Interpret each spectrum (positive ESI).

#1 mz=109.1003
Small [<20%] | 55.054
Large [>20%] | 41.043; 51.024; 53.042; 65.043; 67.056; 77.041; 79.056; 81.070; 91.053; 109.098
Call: Losses from the precursor: C2H4 to 81.070. By mass alone: 81.070 C6H9+. Formula: undetermined. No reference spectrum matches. Observed at 197 s.

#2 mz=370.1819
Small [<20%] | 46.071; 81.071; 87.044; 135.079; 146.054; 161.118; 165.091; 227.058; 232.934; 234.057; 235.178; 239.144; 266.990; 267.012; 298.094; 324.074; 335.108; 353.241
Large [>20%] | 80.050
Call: By mass alone: 80.050 C5H6N+. Ranked ion formulas (unconfirmed): C22H25FNO3+ (56% of fragment height). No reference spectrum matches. Observed at 220 s.

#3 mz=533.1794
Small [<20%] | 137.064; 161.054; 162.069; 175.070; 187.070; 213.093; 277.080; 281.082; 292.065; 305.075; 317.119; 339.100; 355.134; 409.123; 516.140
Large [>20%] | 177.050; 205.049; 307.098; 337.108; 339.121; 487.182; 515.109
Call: Ranked ion formulas (unconfirmed): C22H33N2O11S+ (88% of fragment height). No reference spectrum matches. Observed at 253 s.

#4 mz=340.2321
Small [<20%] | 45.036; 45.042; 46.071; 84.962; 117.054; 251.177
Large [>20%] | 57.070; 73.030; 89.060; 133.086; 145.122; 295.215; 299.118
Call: Best ion formula, uncertain: C15H34NO7+. This spectrum alone may not be enough to confirm it. Observed at 254 s.
Structure candidates for C15H30O7 [M+NH4]+, most likely first: C=CCOCCOCCOCCOCCOCCOCCO, p=0.15; C=C(C)OCCOCCOCCOCCOCCOCCO, p=0.03; something else, p=0.82

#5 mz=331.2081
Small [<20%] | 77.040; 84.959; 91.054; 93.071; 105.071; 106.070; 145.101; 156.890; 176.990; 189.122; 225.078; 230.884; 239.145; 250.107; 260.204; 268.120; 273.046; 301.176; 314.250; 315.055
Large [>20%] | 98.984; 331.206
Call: Best ion formula, uncertain: C13H27N6O4+. This spectrum alone may not be enough to confirm it. Observed at 267 s.

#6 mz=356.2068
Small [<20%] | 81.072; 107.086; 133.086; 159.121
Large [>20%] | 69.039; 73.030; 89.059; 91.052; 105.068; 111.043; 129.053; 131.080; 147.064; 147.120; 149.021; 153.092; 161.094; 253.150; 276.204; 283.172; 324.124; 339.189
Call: Best ion formula, uncertain: C18H30NO6+. Much of the strong signal is not assigned to this ion. Observed at 287 s.

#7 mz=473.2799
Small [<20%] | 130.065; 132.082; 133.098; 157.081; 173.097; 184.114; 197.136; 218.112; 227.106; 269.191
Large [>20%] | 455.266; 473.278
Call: Main product ions: 455.266 C30H35N2O2+, 132.082 C9H10N+, 130.065 C9H8N+. [M+H]+ of C30H36N2O3; best candidate, uncertain: cortistatin A, CN(C)C1CC23CCC4(O2)C(=CCC2(C)C(c5ccc6ccncc6c5)CCC42)C=C3C(O)C1O. Observed at 292 s.
Structure candidates for C30H36N2O3 [M+H]+, most likely first: cortistatin A, CN(C)C1CC23CCC4(O2)C(=CCC2(C)C(c5ccc6ccncc6c5)CCC42)C=C3C(O)C1O, p=0.70; something else, p=0.30

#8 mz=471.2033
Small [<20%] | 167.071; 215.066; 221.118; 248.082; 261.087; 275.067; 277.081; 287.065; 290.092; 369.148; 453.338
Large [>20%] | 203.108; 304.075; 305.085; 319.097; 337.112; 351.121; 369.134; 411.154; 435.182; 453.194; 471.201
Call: Losses from the precursor: H2O to 453.194, 2 H2O to 435.182. Ranked ion formulas (unconfirmed): C24H28FN4O5+ (91% of fragment height). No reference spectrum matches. Observed at 318 s.

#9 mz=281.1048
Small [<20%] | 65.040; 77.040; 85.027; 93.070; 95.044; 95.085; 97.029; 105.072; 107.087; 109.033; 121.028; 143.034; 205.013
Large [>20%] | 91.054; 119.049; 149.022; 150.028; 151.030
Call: Losses from the precursor: C6H8O6 to 105.072. By mass alone: 95.085 C7H11+, 93.070 C7H9+, 91.054 C7H7+. Often a marker: 91.054 (benzyl or tropylium); isomers are possible. Formula: undetermined. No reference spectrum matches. Observed at 328 s.

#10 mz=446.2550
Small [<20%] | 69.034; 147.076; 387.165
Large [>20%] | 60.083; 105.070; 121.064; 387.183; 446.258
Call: Losses from the precursor: C3H9N to 387.183. By mass alone: 147.076 C5H11N2O3+, 105.070 C8H9+. Formula: undetermined. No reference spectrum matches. Observed at 331 s.

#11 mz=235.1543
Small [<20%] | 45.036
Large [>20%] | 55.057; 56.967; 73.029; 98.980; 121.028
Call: Best ion formula, uncertain: C11H23O5+. Observed at 354 s.

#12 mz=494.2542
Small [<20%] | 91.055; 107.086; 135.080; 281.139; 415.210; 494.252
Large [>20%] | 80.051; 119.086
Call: By mass alone: 119.086 C9H11+, 80.051 C5H6N+. Ranked ion formulas (unconfirmed): C29H36NO6+ (100% of fragment height). If right, neutral C29H35NO6, [M+H]+. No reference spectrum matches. Observed at 360 s.

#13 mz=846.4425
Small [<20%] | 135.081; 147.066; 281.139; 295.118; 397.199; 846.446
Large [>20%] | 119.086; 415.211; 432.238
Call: By mass alone: 135.081 C9H11O+, 119.086 C9H11+. Formula: undetermined. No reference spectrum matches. Observed at 363 s.

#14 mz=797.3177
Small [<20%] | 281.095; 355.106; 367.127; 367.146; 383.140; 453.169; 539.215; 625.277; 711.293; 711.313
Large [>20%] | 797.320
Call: Best ion formula, uncertain: C36H54NaO18+. This ion alone may not settle the call. Observed at 367 s.

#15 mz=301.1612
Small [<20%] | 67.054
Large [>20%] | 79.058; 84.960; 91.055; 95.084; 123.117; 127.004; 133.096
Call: By mass alone: 123.117 C9H15+, 91.055 C7H7+, 67.054 C5H7+. Often a marker: 91.055 (benzyl or tropylium); isomers are possible. Formula: undetermined. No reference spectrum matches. Observed at 374 s.

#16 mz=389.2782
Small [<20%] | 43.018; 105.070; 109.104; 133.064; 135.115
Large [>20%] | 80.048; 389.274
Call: By mass alone: 105.070 C8H9+, 43.018 C2H3O+. Ranked ion formulas (unconfirmed): C23H37N2O3+ (77% of fragment height). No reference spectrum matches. Observed at 379 s.

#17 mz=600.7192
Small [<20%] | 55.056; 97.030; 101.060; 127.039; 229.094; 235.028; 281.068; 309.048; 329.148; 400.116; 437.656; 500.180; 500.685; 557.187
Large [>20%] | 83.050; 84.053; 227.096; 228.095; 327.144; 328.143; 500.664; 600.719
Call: By mass alone: 101.060 C5H9O2+, 83.050 C5H7O+. Formula: undetermined. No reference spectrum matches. Observed at 391 s.

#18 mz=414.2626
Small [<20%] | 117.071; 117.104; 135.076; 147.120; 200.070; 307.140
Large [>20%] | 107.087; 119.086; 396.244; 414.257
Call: By mass alone: 119.086 C9H11+, 117.071 C9H9+. Formula: undetermined. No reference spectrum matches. Observed at 402 s.

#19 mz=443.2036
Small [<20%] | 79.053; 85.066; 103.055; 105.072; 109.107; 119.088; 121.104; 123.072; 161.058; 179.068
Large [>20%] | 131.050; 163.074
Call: By mass alone: 103.055 C8H7+, 85.066 C5H9O+. Formula: undetermined. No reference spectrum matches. Observed at 402 s.

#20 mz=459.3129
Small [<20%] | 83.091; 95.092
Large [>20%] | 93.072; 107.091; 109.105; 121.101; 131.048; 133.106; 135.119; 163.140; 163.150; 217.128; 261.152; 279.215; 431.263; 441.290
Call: Best ion formula, uncertain: C28H43O5+. A better scan would help confirm this. Observed at 402 s.

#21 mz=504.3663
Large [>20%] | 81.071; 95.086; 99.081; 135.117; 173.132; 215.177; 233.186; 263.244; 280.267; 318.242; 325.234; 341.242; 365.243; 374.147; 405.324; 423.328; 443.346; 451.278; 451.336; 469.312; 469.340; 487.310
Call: Best ion formula, uncertain: C30H50NO5+. Much of the strong signal is not assigned to this ion. Observed at 417 s.

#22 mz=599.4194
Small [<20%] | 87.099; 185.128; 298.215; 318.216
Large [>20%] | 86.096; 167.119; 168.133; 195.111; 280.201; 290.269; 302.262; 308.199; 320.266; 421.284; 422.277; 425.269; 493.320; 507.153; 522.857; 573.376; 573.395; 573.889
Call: By mass alone: 86.096 C5H12N+. Often a marker: 86.096 (leucine or isoleucine immonium); isomers are possible. Formula: undetermined. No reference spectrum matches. Observed at 431 s.

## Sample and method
MS platform: TripleTOF 5600
Study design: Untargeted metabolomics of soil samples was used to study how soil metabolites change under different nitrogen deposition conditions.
Sample metadata: run type: pooled QC; method: positive mode, TripleTOF 5600
Study: Nitrogen deposition soil samples
Keywords: untargeted soil metabolomics
